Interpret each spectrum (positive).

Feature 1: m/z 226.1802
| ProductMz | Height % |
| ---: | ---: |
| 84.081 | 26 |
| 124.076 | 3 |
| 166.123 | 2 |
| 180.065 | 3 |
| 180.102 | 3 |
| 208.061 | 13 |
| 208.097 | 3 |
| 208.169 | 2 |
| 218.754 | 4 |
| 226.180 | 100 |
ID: Tentative composition C13H24NO2+. RT = 2.1 min.
Peak formulas, by exact mass: 84.081: C5H10N+ | 124.076: C7H10NO+ | 166.123: C10H16NO+ loss of C3H8O | 226.180: precursor

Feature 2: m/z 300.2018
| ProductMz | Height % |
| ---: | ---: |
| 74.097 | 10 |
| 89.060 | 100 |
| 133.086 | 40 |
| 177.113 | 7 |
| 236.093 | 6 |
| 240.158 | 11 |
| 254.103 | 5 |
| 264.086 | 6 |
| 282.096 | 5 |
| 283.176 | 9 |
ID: [M+NH4]+ of C12H26O7, probably Hexaethylene glycol, OCCOCCOCCOCCOCCOCCO. Likely class: Organooxygen compounds. RT = 2.1 min.
Peak formulas, by exact mass: 89.060: C4H9O2+ from *CCOCCO | 133.086: C6H13O3+ from *CCOCCOCCO | 283.176: C12H27O7+ loss of NH3
Possible structures for C12H26O7 [M+NH4]+ (probability): Hexaethylene glycol, OCCOCCOCCOCCOCCOCCO 0.87 | something else 0.13

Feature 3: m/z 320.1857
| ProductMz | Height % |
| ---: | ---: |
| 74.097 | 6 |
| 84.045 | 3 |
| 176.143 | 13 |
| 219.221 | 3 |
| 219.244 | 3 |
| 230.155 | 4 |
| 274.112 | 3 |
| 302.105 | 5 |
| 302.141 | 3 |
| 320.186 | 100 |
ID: Tentative composition C18H26NO4+. RT = 2.1 min.
Peak formulas, by exact mass: 74.097: C4H12N+ | 84.045: C4H6NO+ | 176.143: C12H18N+ | 230.155: C15H20NO+ loss of C3H6O3 | 320.186: precursor

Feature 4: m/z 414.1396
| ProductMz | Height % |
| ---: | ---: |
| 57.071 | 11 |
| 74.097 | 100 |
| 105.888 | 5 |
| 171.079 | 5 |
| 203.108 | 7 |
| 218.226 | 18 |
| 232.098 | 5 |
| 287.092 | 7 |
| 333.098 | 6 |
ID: Tentative formulas, best first: C18H24NO10+, score 0.80. Under C18H24NO10+: peaks explained: 333.098 C17H17O7+, 287.092 C16H15O5+, 232.098 C13H14NO3+, 203.108 C13H15O2+, 57.071 C4H9+. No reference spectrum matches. RT = 2.2 min

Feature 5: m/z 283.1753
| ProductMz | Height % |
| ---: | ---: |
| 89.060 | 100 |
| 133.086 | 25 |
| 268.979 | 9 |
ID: [M+H]+ of C12H26O7, probably Hexaethylene glycol, OCCOCCOCCOCCOCCOCCO. Likely class: Organooxygen compounds. RT = 2.2 min.
Peak formulas, by exact mass: 89.060: C4H9O2+ from *CCOCCO | 133.086: C6H13O3+ from *CCOCCOCCO
Possible structures for C12H26O7 [M+H]+ (probability): Hexaethylene glycol, OCCOCCOCCOCCOCCOCCO 0.81 | something else 0.19

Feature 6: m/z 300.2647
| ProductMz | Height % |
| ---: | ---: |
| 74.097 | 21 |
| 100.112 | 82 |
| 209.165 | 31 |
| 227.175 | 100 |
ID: Tentative formulas, best first: C16H34N3O2+, score 0.80. If right, neutral C16H33N3O2, [M+H]+. Under C16H34N3O2+: assigned ions: 227.175 C12H23N2O2+, 100.112 C6H14N+, 74.097 C4H12N+. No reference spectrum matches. RT = 2.2 min

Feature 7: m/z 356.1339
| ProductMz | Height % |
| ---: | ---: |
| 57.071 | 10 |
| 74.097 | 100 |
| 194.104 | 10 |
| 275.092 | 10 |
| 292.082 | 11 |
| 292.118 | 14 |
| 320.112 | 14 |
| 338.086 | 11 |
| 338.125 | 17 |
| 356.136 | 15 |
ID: Likely formula C16H21NO8 ([M+H]+, ion C16H22NO8+). RT = 2.2 min.
Peak formulas, by exact mass: 57.071: C4H9+ | 74.097: C4H12N+ | 275.092: C15H15O5+ loss of CH7NO3 | 292.082: C14H14NO6+ loss of C2H8O2 | 338.125: C16H20NO7+ loss of H2O | 356.136: precursor

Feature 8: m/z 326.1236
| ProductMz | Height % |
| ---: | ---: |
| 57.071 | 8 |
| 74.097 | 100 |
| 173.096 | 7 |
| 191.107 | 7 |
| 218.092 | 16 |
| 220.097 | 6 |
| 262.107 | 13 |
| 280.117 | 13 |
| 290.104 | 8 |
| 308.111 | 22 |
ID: Likely formula C15H19NO7 ([M+H]+, ion C15H20NO7+). RT = 2.2 min.
Peak formulas, by exact mass: 57.071: C4H9+ | 74.097: C4H12N+ | 173.096: C12H13O+ | 191.107: C12H15O2+ | 220.097: C12H14NO3+ | 262.107: C14H16NO4+ loss of CH2O2 + H2O | 290.104: C15H16NO5+ loss of 2 H2O

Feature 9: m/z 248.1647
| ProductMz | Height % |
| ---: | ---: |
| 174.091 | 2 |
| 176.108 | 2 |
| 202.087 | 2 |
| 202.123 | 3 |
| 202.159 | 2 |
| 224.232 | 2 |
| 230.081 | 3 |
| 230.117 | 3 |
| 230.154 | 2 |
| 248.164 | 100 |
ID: Tentative composition C15H22NO2+. RT = 2.2 min

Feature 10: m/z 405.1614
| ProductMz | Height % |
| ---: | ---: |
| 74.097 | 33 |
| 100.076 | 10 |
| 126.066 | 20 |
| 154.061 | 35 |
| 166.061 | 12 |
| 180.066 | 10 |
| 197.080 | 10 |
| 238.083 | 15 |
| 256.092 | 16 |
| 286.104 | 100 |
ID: Fragments with one fitting formula: 166.061 C7H8N3O2+, 154.061 C6H8N3O2+, 126.066 C5H8N3O+, 100.076 C5H10NO+, 74.097 C4H12N+. Tentative formulas, best first: C15H25N4O9+, score 0.38. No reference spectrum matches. RT = 2.3 min

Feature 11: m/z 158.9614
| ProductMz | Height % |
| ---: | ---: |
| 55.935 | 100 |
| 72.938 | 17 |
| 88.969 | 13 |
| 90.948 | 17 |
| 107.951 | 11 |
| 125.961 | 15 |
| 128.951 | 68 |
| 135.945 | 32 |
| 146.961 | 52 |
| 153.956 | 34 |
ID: Likely inorganic or metal-containing ion. RT = 2.3 min

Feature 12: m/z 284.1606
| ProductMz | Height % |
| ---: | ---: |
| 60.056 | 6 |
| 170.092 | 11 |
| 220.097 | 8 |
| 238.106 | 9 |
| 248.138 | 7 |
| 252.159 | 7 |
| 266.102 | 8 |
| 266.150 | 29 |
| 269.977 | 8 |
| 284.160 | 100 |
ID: Tentative composition C13H22N3O4+. Another ion of the same compound would help confirm this. RT = 2.3 min.
Peak formulas, by exact mass: 170.092: C7H12N3O2+ | 220.097: C12H14NO3+ loss of CH8N2O | 266.150: C13H20N3O3+ loss of H2O | 284.160: precursor

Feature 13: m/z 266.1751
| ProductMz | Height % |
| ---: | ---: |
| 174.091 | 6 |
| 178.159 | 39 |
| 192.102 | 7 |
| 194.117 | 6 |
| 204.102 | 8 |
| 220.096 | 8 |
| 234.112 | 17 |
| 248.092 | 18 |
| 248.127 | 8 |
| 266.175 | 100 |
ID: The ion is C15H24NO3+. RT = 2.3 min

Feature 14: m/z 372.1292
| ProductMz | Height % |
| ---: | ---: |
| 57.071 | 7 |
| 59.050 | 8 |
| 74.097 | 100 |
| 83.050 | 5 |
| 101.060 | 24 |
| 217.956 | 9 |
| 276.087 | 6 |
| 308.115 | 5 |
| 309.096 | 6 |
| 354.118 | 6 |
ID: Tentative composition C16H22NO9+. RT = 2.3 min.
Peak formulas, by exact mass: 57.071: C4H9+ | 59.050: C3H7O+ | 74.097: C4H12N+ | 83.050: C5H7O+ | 101.060: C5H9O2+ | 276.087: C14H14NO5+ loss of C2H8O4

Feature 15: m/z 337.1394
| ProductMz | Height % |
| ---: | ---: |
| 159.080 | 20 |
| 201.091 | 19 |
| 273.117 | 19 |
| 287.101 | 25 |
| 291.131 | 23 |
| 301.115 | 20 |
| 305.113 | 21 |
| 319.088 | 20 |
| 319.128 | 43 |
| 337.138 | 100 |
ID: Mass differences fit CH4O to 305.113. Fragments with one fitting formula: 159.080 C11H11O+. No confident formula. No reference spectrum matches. RT = 2.3 min

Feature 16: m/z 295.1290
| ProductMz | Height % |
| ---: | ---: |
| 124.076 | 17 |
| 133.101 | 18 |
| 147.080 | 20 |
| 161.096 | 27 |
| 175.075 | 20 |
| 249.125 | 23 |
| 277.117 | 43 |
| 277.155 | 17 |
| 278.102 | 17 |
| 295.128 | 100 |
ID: Mass differences fit CH2O2 to 249.125. Fragments with one fitting formula: 133.101 C10H13+. No confident formula. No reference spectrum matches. RT = 2.3 min

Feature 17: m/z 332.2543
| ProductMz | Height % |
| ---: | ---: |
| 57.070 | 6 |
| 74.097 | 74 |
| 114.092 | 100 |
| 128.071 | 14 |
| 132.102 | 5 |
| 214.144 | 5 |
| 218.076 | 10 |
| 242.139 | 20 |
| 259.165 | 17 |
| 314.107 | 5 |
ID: Tentative composition C16H34N3O4+. RT = 2.3 min.
Peak formulas, by exact mass: 57.070: C4H9+ | 74.097: C4H12N+ | 114.092: C6H12NO+ | 128.071: C6H10NO2+ | 132.102: C6H14NO2+ | 214.144: C11H20NO3+

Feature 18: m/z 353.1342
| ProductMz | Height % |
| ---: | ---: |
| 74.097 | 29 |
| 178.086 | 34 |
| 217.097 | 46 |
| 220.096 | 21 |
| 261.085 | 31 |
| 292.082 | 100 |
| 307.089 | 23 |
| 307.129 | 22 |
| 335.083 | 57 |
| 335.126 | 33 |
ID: Tentative composition C16H21N2O7+. A better scan would help confirm this. RT = 2.3 min.
Peak formulas, by exact mass: 74.097: C4H12N+ | 178.086: C10H12NO2+ | 261.085: C10H15NO7+• | 292.082: C14H14NO6+ loss of C2H7NO | 335.126: C16H19N2O6+ loss of H2O

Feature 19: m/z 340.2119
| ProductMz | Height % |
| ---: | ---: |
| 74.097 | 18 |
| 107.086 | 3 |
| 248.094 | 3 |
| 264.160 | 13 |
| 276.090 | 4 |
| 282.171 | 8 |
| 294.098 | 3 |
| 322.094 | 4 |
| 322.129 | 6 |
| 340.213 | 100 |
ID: Tentative composition C18H30NO5+. RT = 2.3 min.
Peak formulas, by exact mass: 74.097: C4H12N+ | 107.086: C8H11+ | 264.160: C15H22NO3+ loss of C3H8O2 | 282.171: C15H24NO4+ loss of C3H6O | 340.213: precursor

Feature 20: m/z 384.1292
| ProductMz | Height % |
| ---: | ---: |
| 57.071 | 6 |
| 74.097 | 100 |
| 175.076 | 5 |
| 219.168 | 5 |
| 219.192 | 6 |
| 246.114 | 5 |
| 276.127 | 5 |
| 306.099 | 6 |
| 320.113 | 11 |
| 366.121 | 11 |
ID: Likely formula C17H21NO9 ([M+H]+, ion C17H22NO9+). A better scan would help confirm this. RT = 2.4 min.
Peak formulas, by exact mass: 57.071: C4H9+ | 74.097: C4H12N+ | 175.076: C11H11O2+ | 246.114: C14H16NO3+ | 306.099: C15H16NO6+ loss of C2H6O3 | 320.113: C16H18NO6+ loss of CH2O2 + H2O

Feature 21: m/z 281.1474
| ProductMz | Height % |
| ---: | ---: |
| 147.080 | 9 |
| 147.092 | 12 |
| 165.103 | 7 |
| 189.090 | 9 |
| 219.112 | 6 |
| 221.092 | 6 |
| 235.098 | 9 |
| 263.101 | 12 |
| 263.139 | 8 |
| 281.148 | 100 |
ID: Likely formula C12H22N2O4 ([M+Na]+, ion C12H22N2NaO4+). A better scan would help confirm this. RT = 2.4 min.
Peak formulas, by exact mass: 147.080: C10H11O+ | 147.092: C9H11N2+ | 165.103: C9H13N2O+ | 189.090: C10H14NaO2+ loss of C2H8N2O2 | 219.112: C10H16N2NaO2+ loss of C2H6O2 | 281.148: precursor

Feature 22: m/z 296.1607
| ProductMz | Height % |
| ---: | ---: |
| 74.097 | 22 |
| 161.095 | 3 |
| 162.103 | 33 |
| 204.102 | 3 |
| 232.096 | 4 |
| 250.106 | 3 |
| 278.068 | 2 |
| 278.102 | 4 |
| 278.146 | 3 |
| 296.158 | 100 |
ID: Tentative formulas, best first: C14H22N3O4+, score 0.94. If right, neutral C14H21N3O4, [M+H]+. Under C14H22N3O4+: fragments: 204.102 C12H14NO2+, 162.103 C9H12N3+, 74.097 C4H12N+. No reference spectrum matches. RT = 2.4 min

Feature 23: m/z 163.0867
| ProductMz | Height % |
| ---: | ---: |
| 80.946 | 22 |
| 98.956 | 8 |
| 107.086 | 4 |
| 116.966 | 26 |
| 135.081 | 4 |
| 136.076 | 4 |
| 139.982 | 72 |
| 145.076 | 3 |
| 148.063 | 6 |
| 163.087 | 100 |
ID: Tentative composition C9H11N2O+. Some main peaks are unassigned, so the spectrum may be mixed. RT = 2.4 min

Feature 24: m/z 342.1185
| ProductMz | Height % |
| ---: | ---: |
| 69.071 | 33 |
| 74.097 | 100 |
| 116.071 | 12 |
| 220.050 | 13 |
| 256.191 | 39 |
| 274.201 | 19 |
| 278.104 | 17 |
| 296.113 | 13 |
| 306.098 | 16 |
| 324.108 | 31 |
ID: Likely formula C15H19NO8 ([M+H]+, ion C15H20NO8+). RT = 2.4 min.
Peak formulas, by exact mass: 69.071: C5H9+ | 74.097: C4H12N+ | 116.071: C5H10NO2+ | 278.104: C14H16NO5+ loss of CH2O2 + H2O | 306.098: C15H16NO6+ loss of 2 H2O | 324.108: C15H18NO7+ loss of H2O
Possible structures for C15H19NO8 [M+H]+ (probability): O=C(O)CCCC(NC(Cc1ccc(O)c(O)c1)C(=O)O)C(=O)O 0.10 | something else 0.90

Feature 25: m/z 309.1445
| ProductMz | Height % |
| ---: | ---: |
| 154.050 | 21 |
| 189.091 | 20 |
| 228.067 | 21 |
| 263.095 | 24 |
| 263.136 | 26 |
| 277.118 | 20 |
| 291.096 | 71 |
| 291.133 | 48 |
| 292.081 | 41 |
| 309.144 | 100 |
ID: The ion is C15H21N2O5+. A better scan would help confirm this. RT = 2.4 min.
Peak formulas, by exact mass: 154.050: C7H8NO3+ | 189.091: C12H13O2+ | 228.067: C13H10NO3+ loss of C2H11NO2 | 309.144: precursor

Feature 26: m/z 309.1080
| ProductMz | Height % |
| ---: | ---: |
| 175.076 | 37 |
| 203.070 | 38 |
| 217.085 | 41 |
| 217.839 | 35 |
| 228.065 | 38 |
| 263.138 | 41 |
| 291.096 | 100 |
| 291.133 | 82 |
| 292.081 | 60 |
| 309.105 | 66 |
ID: Tentative composition C14H17N2O6+. RT = 2.4 min

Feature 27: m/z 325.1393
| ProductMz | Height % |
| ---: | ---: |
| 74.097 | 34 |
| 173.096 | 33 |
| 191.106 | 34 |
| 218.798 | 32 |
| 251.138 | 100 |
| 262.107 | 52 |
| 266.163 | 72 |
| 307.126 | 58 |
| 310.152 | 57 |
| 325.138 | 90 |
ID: Tentative composition C15H21N2O6+. RT = 2.4 min.
Peak formulas, by exact mass: 74.097: C4H12N+ | 173.096: C12H13O+ | 191.106: C12H15O2+ | 325.138: precursor

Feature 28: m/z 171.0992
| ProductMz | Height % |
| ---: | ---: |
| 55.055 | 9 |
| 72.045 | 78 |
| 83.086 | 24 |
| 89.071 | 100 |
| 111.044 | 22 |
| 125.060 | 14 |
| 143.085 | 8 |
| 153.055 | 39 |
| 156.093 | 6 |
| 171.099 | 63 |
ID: Fragments with one fitting formula: 125.060 C7H9O2+, 111.044 C6H7O2+. No confident formula. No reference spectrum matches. RT = 2.4 min

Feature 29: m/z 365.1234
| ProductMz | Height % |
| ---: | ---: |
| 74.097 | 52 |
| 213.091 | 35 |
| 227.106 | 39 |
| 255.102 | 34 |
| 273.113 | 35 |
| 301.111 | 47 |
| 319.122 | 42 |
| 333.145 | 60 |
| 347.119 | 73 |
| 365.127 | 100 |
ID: Fragments with one fitting formula: 74.097 C4H12N+. No confident formula. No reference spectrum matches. RT = 2.5 min

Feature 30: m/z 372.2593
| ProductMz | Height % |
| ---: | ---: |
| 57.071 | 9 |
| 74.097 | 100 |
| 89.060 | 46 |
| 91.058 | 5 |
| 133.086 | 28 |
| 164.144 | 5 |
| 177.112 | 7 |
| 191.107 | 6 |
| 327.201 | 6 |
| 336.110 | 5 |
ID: Tentative composition C16H38NO8+. RT = 2.5 min.
Peak formulas, by exact mass: 57.071: C4H9+ | 89.060: C4H9O2+ | 133.086: C6H13O3+ | 164.144: C11H18N+ | 177.112: C8H17O4+ | 191.107: C12H15O2+ | 327.201: C14H31O8+ loss of C2H7N

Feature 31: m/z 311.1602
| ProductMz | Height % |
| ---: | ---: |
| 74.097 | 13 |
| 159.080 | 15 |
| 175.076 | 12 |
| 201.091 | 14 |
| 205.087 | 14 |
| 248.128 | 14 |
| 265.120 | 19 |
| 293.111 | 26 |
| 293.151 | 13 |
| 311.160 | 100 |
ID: Tentative composition C15H23N2O5+. Another ion of the same compound would help confirm this. RT = 2.5 min.
Peak formulas, by exact mass: 74.097: C4H12N+ | 159.080: C11H11O+ | 175.076: C11H11O2+ | 201.091: C13H13O2+ | 205.087: C12H13O3+ | 248.128: C14H18NO3+ loss of CH5NO2 | 293.151: C15H21N2O4+ loss of H2O | 311.160: precursor

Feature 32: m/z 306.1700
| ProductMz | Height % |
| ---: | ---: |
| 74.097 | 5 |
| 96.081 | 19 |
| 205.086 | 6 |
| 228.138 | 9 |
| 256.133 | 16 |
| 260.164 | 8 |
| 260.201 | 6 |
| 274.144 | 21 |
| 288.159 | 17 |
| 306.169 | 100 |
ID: Likely formula C17H23NO4 ([M+H]+, ion C17H24NO4+). RT = 2.6 min.
Peak formulas, by exact mass: 74.097: C4H12N+ | 96.081: C6H10N+ | 205.086: C12H13O3+ | 228.138: C15H18NO+ loss of C2H6O3 | 256.133: C16H18NO2+ loss of CH6O2 | 274.144: C16H20NO3+ loss of CH4O | 306.169: precursor

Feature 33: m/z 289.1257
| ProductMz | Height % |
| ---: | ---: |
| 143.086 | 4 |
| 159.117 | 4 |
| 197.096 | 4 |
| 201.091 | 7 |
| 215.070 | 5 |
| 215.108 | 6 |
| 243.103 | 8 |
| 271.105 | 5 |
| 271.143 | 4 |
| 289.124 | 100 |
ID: Fragments with one fitting formula: 159.117 C12H15+, 143.086 C11H11+. No confident formula. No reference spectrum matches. RT = 2.6 min

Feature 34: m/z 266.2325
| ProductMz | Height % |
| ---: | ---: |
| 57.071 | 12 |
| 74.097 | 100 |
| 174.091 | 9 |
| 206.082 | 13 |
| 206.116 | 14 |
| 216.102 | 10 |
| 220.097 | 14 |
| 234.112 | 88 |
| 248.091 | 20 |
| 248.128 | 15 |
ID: Tentative composition C13H32NO4+. This spectrum alone may not be enough to confirm it. RT = 2.6 min

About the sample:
Source given for the study: environmental samples
MS platform: Q Exactive HF
Preparation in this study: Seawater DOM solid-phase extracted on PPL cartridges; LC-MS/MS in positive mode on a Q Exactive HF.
Material: seawater dissolved organic matter
Extract: PPL solid-phase extraction
Method: LC-MS/MS positive mode, Q Exactive HF
Setting: ocean cast 67
Study: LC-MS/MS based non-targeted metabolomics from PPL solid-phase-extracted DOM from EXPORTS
Keywords: DOM, LC-MS/MS
Repository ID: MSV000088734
